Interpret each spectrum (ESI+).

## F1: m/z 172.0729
strong (>30%): 130.0613 [C7H9NNa+ (C2H2O lost)] 172.0707 [precursor]
weak (<5%): 126.9727 131.0649
What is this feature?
Ion formula probably C9H11NNaO+. This scan alone may not settle the call. Estimated probability 0.77. Observed at 11.0 min.

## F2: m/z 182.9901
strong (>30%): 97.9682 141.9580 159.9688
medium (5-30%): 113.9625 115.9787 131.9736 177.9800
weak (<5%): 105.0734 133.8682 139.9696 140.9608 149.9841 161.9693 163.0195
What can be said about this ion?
Reads as inorganic or metal-containing ion. Estimated probability 0.80. Observed at 12.1 min.

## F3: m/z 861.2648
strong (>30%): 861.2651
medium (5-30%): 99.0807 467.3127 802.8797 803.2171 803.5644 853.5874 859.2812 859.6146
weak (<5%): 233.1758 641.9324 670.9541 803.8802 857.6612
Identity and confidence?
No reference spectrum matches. No confident formula. Low-mass fragments fit 99.0807 C6H11O+. Observed at 10.4 min.

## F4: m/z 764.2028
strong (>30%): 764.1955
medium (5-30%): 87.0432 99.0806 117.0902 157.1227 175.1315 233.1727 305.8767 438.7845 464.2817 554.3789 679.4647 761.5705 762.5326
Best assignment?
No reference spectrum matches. No confident formula. Low-mass fragments fit 99.0806 C6H11O+, 87.0432 C4H7O2+. Observed at 9.4 min.

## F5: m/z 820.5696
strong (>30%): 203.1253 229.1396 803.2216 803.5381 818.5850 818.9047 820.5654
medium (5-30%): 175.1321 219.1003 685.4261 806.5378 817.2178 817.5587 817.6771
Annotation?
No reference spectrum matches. No confident formula. Losses from the precursor: NH3 to 803.5381. Observed at 10.6 min.

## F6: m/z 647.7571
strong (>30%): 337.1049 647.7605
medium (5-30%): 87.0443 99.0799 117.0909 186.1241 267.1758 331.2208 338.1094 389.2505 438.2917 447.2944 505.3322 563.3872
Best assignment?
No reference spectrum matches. No confident formula. Low-mass fragments fit 117.0909 C6H13O2+, 87.0443 C4H7O2+. Observed at 9.9 min.

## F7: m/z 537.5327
strong (>30%): 282.2776 [C18H36NO+] 537.5361 [precursor]
medium (5-30%): 281.2938 [C18H37N2+] 283.2841 299.3051 [C18H39N2O+] 300.2974
weak (<5%): 133.9770 158.0240 251.1283 340.2787 477.2952 534.3663 535.3329 535.8586
Identity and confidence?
Tentatively N-[2-(hexadecanoylamino)ethyl]hexadecanamide, CCCCCCCCCCCCCCCC(=O)NCCNC(=O)CCCCCCCCCCCCCCC or a related isomer (C34H68N2O2, [M+H]+). This scan alone may not settle the call. Estimated probability 0.69. Observed at 10.4 min.
Candidates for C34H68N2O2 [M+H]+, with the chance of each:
N-[2-(hexadecanoylamino)ethyl]hexadecanamide, CCCCCCCCCCCCCCCC(=O)NCCNC(=O)CCCCCCCCCCCCCCC 69%
other 31%

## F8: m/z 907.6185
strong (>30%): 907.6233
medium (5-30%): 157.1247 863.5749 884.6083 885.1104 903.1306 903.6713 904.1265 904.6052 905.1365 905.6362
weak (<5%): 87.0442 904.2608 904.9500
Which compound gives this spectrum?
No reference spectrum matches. No confident formula. Low-mass fragments fit 87.0442 C4H7O2+. Observed at 10.2 min.

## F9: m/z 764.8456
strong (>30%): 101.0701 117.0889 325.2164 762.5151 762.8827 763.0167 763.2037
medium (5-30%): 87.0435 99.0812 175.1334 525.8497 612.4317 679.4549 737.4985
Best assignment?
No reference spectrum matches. No confident formula. Low-mass fragments fit 101.0701 C4H9N2O+, 87.0435 C4H7O2+. Observed at 9.4 min.

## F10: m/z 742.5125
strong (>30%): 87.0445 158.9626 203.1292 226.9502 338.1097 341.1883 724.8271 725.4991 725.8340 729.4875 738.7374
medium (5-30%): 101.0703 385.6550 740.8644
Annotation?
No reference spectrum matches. No confident formula. Low-mass fragments fit 101.0703 C4H9N2O+, 87.0445 C4H7O2+. Observed at 10.9 min.

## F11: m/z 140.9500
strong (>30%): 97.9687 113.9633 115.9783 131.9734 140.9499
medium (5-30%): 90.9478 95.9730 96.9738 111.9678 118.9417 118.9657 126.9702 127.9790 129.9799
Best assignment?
Reads as inorganic or metal-containing ion. Estimated probability 0.80. Observed at 11.2 min.

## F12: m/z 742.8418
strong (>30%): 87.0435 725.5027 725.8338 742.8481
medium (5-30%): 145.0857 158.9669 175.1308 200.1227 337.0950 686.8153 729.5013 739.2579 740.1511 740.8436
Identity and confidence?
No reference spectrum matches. No confident formula. Low-mass fragments fit 145.0857 C7H13O3+, 87.0435 C4H7O2+. Observed at 10.9 min.

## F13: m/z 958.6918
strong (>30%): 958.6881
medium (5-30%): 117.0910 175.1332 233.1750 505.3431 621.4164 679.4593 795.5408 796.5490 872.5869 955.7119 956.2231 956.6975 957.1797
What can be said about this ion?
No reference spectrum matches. No confident formula. Low-mass fragments fit 117.0910 C6H13O2+. Observed at 9.7 min.

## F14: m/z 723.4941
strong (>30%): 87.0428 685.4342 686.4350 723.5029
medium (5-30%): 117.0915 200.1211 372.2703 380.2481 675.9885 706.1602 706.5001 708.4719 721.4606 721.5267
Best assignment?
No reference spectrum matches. No confident formula. Low-mass fragments fit 117.0915 C6H13O2+. Observed at 10.6 min.

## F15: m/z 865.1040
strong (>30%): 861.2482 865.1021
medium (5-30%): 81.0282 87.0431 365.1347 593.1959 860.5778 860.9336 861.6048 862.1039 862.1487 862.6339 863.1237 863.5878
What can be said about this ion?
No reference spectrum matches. No confident formula. Low-mass fragments fit 87.0431 C4H7O2+. Observed at 9.8 min.

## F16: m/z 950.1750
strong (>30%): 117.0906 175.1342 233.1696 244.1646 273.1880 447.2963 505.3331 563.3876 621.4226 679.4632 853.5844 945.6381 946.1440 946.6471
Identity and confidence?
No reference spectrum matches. No confident formula. Observed at 9.7 min.

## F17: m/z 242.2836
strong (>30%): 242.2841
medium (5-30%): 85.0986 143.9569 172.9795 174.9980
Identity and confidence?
Composition C16H36N+; not identified further. Observed at 10.5 min.

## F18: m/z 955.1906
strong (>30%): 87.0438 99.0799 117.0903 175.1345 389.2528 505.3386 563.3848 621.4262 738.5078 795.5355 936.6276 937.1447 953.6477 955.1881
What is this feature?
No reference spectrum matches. No confident formula. Low-mass fragments fit 87.0438 C4H7O2+. Observed at 9.8 min.

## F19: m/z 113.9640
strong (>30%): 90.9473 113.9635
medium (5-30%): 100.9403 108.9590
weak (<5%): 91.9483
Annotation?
Probably not a sample metabolite as such: iron adduct ion, FeC2H4NO+. Estimated probability 0.96. Observed at 11.8 min.

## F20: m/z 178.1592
strong (>30%): 178.1597 [precursor]
medium (5-30%): 149.1195 [C10H15N+•]
weak (<5%): 115.0561 119.0867 132.0737 134.0957 [C9H12N+ (C3H8 lost)] 135.1065 136.1138 148.0835 148.1116 [C10H14N+ (C2H6 lost)] 150.1254 162.1294
Best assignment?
C12H20N+; most likely C12H19N as [M+H]+. No structure assigned. This scan alone may not settle the call. Estimated probability 0.91. Observed at 11.1 min.

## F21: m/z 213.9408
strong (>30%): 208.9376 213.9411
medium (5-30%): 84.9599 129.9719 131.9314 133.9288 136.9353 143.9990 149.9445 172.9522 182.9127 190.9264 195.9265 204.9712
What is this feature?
Reads as inorganic or metal-containing ion. Estimated probability 0.65. Observed at 11.1 min.

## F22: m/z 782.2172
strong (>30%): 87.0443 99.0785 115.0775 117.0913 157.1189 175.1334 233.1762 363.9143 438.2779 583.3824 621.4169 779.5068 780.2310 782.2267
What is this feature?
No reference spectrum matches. No confident formula. Low-mass fragments fit 117.0913 C6H13O2+, 87.0443 C4H7O2+. Observed at 9.7 min.

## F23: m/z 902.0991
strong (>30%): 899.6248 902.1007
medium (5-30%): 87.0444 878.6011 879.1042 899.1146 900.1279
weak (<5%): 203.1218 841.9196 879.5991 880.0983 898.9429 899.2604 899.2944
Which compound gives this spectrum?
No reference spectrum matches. No confident formula. Low-mass fragments fit 87.0444 C4H7O2+. Observed at 9.5 min.

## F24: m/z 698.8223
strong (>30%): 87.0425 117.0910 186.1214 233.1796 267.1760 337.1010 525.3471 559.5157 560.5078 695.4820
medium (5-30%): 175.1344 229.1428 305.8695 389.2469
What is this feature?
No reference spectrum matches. No confident formula. Low-mass fragments fit 117.0910 C6H13O2+. Observed at 10.5 min.

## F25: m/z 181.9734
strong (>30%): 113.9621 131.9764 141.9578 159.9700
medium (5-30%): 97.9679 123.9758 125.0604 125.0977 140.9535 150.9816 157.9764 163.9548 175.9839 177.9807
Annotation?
Reads as inorganic or metal-containing ion. Estimated probability 0.65. Observed at 11.6 min.

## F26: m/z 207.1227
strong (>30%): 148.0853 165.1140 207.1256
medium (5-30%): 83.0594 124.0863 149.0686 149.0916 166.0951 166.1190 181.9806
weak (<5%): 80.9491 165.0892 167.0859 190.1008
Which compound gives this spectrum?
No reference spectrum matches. No confident formula. Low-mass fragments fit 149.0916 C5H13N2O3+, 124.0863 C6H10N3+, 83.0594 C4H7N2+. Observed at 11.0 min.

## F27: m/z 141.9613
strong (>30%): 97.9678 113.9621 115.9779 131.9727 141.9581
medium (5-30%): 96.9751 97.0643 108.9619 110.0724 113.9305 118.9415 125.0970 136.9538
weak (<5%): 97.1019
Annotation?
Reads as inorganic or metal-containing ion. Estimated probability 0.80. Observed at 11.8 min.

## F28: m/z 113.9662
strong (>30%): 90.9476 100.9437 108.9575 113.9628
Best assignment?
Reads as inorganic or metal-containing ion. This scan alone may not settle the call. Estimated probability 0.74. Observed at 11.9 min.

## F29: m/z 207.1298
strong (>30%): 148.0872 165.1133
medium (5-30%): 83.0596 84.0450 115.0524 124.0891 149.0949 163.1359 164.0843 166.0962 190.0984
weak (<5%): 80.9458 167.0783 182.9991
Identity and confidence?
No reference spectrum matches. No confident formula. Observed at 11.0 min.

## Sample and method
Sample origin: Homo sapiens
Mass spectrometer: maXis
Preparation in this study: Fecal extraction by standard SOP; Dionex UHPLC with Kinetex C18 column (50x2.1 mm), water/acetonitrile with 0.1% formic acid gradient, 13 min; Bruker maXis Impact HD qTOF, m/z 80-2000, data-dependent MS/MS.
Material: feces
Title: Danone fermentation study
Accession: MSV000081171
